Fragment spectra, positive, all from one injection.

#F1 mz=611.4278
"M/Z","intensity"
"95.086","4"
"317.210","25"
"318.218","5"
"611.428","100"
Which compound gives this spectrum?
Best ion formula, uncertain: C36H60NaO6+. Estimated probability 0.58. RT 9.6 min.
Peak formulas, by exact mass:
- 95.086 = C7H11+
- 317.210 = C18H30NaO3+
- 611.428 = C36H60NaO6+ precursor

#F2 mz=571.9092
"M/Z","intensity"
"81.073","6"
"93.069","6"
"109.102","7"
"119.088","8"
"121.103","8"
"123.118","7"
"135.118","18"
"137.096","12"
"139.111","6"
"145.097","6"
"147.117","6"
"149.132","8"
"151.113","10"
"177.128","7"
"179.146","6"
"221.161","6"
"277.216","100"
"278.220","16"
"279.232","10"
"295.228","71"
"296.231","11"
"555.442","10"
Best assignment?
Fragments with one fitting formula: 151.113 C10H15O+, 145.097 C6H13N2O2+, 137.096 C9H13O+, 135.118 C10H15+. No formula scored well. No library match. RT 9.5 min.

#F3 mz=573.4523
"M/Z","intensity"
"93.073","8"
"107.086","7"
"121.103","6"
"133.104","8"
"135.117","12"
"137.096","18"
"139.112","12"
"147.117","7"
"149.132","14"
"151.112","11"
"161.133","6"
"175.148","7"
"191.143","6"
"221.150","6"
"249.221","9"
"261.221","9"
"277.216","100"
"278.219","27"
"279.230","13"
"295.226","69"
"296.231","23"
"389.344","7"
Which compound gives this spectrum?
Fragments with one fitting formula: 161.133 C12H17+, 147.117 C11H15+, 139.112 C9H15O+, 137.096 C9H13O+, 135.117 C10H15+, 107.086 C8H11+. No formula scored well. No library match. RT 9.5 min.

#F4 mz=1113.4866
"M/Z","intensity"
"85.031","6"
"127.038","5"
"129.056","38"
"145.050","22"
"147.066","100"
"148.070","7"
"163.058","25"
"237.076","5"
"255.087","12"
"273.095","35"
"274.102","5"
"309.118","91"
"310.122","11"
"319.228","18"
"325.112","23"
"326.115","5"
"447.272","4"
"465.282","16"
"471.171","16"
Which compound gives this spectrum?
Fragments with one fitting formula: 147.066 C6H11O4+, 129.056 C6H9O3+. No formula scored well. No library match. RT 4.9 min.

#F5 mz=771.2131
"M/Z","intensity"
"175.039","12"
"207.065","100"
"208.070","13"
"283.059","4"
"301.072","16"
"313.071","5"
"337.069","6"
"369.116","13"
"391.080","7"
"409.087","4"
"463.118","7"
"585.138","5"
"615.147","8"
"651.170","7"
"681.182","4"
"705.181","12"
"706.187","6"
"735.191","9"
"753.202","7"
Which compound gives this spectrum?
The ion is C37H39O18+. A better scan would help confirm this. Estimated probability 0.96. RT 3.9 min.
Peak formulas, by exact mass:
- 175.039 = C10H7O3+
- 207.065 = C11H11O4+
- 301.072 = C16H13O6+

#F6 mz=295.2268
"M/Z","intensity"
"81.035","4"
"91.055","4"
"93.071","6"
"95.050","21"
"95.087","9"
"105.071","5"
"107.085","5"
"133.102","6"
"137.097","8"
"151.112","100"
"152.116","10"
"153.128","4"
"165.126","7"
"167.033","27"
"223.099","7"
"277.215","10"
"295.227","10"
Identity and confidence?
C18H31O3+; most likely C18H30O3 as [M+H]+. No structure assigned. Estimated probability 0.76. RT 7.7 min.
Peak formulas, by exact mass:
- 91.055 = C7H7+
- 93.071 = C7H9+
- 95.050 = C6H7O+
- 95.087 = C7H11+
- 105.071 = C8H9+
- 133.102 = C10H13+
- 137.097 = C9H13O+
- 151.112 = C10H15O+
- 153.128 = C10H17O+
- 295.227 = C18H31O3+ precursor

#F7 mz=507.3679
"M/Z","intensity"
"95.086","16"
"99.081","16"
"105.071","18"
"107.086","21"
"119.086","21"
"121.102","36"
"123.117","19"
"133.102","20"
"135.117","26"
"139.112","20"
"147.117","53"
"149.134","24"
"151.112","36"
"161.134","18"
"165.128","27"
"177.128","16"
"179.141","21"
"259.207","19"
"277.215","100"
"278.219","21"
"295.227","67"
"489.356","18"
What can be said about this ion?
The ion is C30H51O6+. Estimated probability 0.98. RT 5.2 min.
Peak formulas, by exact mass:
- 95.086 = C7H11+
- 99.081 = C6H11O+
- 105.071 = C8H9+
- 107.086 = C8H11+
- 119.086 = C9H11+
- 121.102 = C9H13+
- 123.117 = C9H15+
- 133.102 = C10H13+
- 135.117 = C10H15+
- 139.112 = C9H15O+
- 147.117 = C11H15+
- 149.134 = C11H17+
- 151.112 = C10H15O+
- 165.128 = C11H17O+
- 177.128 = C12H17O+
- 259.207 = C18H27O+

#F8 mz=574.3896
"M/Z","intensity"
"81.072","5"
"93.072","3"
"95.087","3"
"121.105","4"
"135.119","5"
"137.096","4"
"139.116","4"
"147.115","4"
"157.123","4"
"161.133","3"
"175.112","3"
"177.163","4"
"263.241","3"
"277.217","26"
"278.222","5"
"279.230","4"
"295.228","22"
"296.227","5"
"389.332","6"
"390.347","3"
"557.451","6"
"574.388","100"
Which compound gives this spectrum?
Fragments with one fitting formula: 161.133 C12H17+, 157.123 C9H17O2+. No formula scored well. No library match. RT 9.5 min.

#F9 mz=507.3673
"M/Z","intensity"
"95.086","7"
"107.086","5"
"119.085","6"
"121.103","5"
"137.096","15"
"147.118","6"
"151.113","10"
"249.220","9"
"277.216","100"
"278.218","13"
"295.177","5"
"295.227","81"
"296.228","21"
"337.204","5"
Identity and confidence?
Fragments with one fitting formula: 147.118 C11H15+, 107.086 C8H11+, 95.086 C7H11+. No formula scored well. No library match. RT 8.0 min.

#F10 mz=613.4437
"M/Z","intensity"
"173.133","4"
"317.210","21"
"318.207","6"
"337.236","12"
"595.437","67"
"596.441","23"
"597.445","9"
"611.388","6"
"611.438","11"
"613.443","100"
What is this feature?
C36H62NaO6+; most likely C36H62O6 as [M+Na]+. No structure assigned. Estimated probability 0.78. RT 9.5 min.
Peak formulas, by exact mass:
- 173.133 = C13H17+
- 317.210 = C18H30NaO3+
- 337.236 = C18H34NaO4+
- 595.437 = C36H60NaO5+

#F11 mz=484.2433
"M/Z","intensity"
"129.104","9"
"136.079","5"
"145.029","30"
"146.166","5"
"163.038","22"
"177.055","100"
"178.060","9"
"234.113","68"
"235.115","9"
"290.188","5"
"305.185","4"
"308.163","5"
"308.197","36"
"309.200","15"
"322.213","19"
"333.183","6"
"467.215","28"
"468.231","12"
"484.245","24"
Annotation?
The ion is C26H34N3O6+. RT 3.8 min.

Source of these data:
Source given for the study: food metagenome
Mass spectrometer: maXis
Sample: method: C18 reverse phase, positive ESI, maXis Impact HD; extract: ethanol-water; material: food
Project: GFOP - Food - Plate1-26;28
